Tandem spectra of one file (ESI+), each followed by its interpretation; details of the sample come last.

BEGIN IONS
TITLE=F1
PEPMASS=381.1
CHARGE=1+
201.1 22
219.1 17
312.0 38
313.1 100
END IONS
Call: Likely inorganic or metal-containing ion. A better scan would help confirm this. Confidence 0.78. tR 6.4 min. Energy setting: 35.

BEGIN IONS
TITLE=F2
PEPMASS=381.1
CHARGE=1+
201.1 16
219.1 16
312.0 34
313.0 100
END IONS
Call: Likely inorganic or metal-containing ion. A better scan would help confirm this. Confidence 0.78. tR 6.8 min. Energy setting: 35.

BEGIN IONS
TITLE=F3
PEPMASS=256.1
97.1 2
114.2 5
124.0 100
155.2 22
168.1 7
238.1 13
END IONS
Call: Tentative composition C11H14NO6+. tR 7.0 min. Energy setting: 35.

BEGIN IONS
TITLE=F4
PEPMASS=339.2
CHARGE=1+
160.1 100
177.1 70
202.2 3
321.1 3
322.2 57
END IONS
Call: Composition C16H23N2O6+; not identified further. A better scan would help confirm this. tR 7.1 min. Energy setting: 35.

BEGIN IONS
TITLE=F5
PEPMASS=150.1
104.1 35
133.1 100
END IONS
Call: Tentative composition C5H12NO2S+. A better scan would help confirm this. tR 7.5 min. Energy setting: 35.

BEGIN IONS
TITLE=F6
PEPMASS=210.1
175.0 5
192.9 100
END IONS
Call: Tentative composition C6H12NO7+. Another ion of the same compound would help confirm this. tR 8.0 min. Energy setting: 35.

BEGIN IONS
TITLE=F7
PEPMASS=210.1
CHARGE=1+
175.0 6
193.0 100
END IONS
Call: Tentative composition C6H12NO7+. Another ion of the same compound would help confirm this. tR 8.1 min. Energy setting: 35.

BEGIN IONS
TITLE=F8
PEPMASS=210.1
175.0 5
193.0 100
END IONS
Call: Tentative composition C6H12NO7+. Another ion of the same compound would help confirm this. tR 8.1 min. Energy setting: 35.

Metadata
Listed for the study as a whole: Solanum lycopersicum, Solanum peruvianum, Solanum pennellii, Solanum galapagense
MS platform: LTQ-FT (Thermo Fisher Scientific)
Sample: cultivar: LA1777; organism: Solanum habrochaites; tissue: fruit
Data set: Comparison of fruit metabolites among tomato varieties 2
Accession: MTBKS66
